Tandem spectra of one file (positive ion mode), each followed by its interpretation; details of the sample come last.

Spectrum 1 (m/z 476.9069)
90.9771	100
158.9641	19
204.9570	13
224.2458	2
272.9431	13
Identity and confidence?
Reads as inorganic or metal-containing ion. Estimated probability 0.80. RT 0.8 min.

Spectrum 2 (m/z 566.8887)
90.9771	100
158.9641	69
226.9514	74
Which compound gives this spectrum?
Reads as inorganic or metal-containing ion. Estimated probability 0.80. RT 0.9 min.

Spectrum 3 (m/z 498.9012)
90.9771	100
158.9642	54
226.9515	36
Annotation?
Probably not a sample metabolite as such: salt cluster ion, C7H3O10F6Na6+. Estimated probability 0.96. RT 0.9 min.

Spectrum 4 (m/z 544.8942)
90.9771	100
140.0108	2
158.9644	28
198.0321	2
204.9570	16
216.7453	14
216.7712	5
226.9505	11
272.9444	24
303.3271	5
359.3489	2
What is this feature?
Reads as inorganic or metal-containing ion. Estimated probability 0.80. RT 0.9 min.

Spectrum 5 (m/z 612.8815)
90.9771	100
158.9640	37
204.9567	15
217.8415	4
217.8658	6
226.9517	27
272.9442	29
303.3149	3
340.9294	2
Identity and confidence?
Reads as inorganic or metal-containing ion. Estimated probability 0.80. RT 0.9 min.

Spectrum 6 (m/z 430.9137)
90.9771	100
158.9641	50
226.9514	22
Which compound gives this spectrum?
Probably not a sample metabolite as such: salt cluster ion, C6H6O12Na7+. Estimated probability 0.84. RT 0.9 min.

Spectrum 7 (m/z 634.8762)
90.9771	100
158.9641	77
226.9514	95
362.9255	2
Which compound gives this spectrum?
Reads as inorganic or metal-containing ion. Estimated probability 0.80. RT 0.9 min.

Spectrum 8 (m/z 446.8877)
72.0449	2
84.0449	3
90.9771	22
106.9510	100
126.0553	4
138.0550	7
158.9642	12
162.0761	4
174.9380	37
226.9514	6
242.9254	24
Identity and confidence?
Reads as inorganic or metal-containing ion. Estimated probability 0.80. RT 0.9 min.

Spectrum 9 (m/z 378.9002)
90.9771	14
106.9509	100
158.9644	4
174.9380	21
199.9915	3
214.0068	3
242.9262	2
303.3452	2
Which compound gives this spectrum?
Reads as inorganic or metal-containing ion. Estimated probability 0.80. RT 0.9 min.

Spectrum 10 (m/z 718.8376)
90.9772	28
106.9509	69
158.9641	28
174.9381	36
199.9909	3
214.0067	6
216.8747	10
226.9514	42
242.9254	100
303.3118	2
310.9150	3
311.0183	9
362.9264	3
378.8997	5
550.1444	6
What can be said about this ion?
Probably not a sample metabolite as such: salt cluster ion, C10H10O20Na10K+. Estimated probability 0.83. RT 0.9 min.

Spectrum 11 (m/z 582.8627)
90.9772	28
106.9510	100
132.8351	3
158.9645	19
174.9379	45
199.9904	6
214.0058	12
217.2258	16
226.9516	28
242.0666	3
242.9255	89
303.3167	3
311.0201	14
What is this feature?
Reads as inorganic or metal-containing ion. Estimated probability 0.80. RT 0.9 min.

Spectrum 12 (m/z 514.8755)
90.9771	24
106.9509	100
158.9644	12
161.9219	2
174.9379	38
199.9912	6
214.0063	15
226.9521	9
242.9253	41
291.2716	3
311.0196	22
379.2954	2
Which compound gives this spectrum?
Reads as inorganic or metal-containing ion. Estimated probability 0.80. RT 0.9 min.

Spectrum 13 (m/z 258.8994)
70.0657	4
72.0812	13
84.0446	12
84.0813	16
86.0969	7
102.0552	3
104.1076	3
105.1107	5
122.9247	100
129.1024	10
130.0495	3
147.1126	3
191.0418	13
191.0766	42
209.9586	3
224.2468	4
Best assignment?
No confident formula. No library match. RT 0.9 min.

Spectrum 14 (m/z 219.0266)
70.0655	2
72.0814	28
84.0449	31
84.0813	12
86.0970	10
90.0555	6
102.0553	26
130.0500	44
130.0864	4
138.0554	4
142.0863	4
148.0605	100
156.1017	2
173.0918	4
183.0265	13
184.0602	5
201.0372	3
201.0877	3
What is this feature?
Low-mass fragments fit 130.0500 C5H8NO3+, 102.0553 C4H8NO2+, 90.0555 C3H8NO2+, 84.0449 C4H6NO+. No confident formula. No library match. RT 0.9 min.

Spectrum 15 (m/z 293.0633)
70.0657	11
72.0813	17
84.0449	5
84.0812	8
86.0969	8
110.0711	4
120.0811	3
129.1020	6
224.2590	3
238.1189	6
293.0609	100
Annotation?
Low-mass fragments fit 86.0969 C5H12N+, 84.0812 C5H10N+, 84.0449 C4H6NO+, 72.0813 C4H10N+, 70.0657 C4H8N+. No confident formula. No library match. RT 0.9 min.

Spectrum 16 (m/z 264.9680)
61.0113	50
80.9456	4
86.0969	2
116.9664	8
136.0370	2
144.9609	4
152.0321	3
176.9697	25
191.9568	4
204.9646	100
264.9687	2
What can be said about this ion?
Reads as inorganic or metal-containing ion. Estimated probability 0.80. RT 1.0 min.

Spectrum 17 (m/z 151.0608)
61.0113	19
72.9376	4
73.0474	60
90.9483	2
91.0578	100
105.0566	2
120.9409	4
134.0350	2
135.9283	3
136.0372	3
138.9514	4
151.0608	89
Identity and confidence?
Best ion formula, uncertain: C6H15S2+. Estimated probability 0.59. RT 1.0 min.
Possible structures for C6H15S2 [M]+ (probability): CCC[S+](C)CCS (in silico) 0.17 | other 0.83
Fragment ions: 61.0113: C2H5S+ | 91.0578: C4H11S+ | 151.0608: C6H15S2+ precursor

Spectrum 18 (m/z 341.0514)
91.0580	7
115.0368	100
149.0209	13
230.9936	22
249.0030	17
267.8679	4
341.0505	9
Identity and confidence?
[M+Na]+ of C9H18O10S; probably O=S(=O)(O)CC1OC(OCC(O)CO)C(O)C(O)C1O or a near isomer. Class: Glycerolipids. Estimated probability 0.70. RT 1.0 min.
Possible structures for C9H18O10S [M+Na]+ (probability): O=S(=O)(O)CC1OC(OCC(O)CO)C(O)C(O)C1O 0.70 | O=S(=O)(O)CC1OC(OC(CO)CO)C(O)C(O)C1O 0.13 | other 0.17
Fragment ions: 91.0580: C4H11S+ | 115.0368: C3H8NaO3+ | 341.0505: C9H18NaO10S+ precursor

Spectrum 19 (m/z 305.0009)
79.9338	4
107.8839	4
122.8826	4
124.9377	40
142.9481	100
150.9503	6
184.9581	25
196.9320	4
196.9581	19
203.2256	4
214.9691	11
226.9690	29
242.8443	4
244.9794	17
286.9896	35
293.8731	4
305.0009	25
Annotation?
Reads as inorganic or metal-containing ion. Estimated probability 0.80. RT 1.1 min.

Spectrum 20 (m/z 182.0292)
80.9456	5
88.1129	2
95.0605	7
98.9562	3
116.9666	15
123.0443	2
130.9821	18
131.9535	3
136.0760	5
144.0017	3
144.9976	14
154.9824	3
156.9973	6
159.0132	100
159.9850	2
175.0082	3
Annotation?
Reads as inorganic or metal-containing ion. This scan alone may not settle the call. Estimated probability 0.78. RT 1.1 min.

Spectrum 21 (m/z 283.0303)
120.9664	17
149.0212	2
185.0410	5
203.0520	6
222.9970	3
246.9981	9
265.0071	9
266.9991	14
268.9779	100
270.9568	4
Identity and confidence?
Reads as inorganic or metal-containing ion. Estimated probability 0.80. RT 1.1 min.

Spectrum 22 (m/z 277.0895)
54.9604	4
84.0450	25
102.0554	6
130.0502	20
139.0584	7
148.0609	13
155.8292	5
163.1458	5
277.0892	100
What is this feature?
Composition C9H18NaO8+; not identified further. Another ion of the same compound would help confirm this. RT 1.1 min.

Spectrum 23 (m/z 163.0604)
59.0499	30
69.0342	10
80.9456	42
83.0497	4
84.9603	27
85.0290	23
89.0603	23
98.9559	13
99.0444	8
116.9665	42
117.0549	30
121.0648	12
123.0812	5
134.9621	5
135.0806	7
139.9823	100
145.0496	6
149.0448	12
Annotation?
Best ion formula, uncertain: C6H11O5+. Much of the strong signal is not assigned to this ion. RT 1.3 min.

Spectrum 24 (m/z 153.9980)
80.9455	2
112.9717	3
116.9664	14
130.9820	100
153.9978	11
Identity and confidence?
Reads as inorganic or metal-containing ion. Estimated probability 0.80. RT 1.3 min.

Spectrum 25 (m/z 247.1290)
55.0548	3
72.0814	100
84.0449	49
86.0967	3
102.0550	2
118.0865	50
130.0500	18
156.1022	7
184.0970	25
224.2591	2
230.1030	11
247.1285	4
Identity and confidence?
Likely gamma-glutamylvaline, CC(C)C(NC(=O)CCC(N)C(=O)O)C(=O)O (C10H18N2O5, [M+H]+). Class: Carboxylic acids and derivatives. Estimated probability 0.71. RT 1.3 min.
Possible structures for C10H18N2O5 [M+H]+ (probability): gamma-glutamylvaline, CC(C)C(NC(=O)CCC(N)C(=O)O)C(=O)O 0.71 | 2-amino-5-[[(1S)-1-carboxybutyl]amino]-5-oxopentanoic acid, CCCC(NC(=O)CCC(N)C(=O)O)C(=O)O 0.04 | other 0.25
Fragment ions: 72.0814: C4H10N+ valine immonium | 84.0449: C4H6NO+ | 118.0865: C5H12NO2+ (piece *NC(C(=O)O)C(C)C) | 130.0500: C5H8NO3+ (piece *C(=O)CCC(N)C(=O)O) | 156.1022: C8H14NO2+ | 184.0970: C9H14NO3+ | 230.1030: C10H16NO5+ | 247.1285: C10H19N2O5+ precursor

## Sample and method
Sample origin: Desmonostoc sp. PCC 7906
Instrument: Q Exactive HF
Method: C18 reverse phase, positive ESI, Q Exactive HF
Material: cell pellet
Extract: methanol-water (4:1)
Study: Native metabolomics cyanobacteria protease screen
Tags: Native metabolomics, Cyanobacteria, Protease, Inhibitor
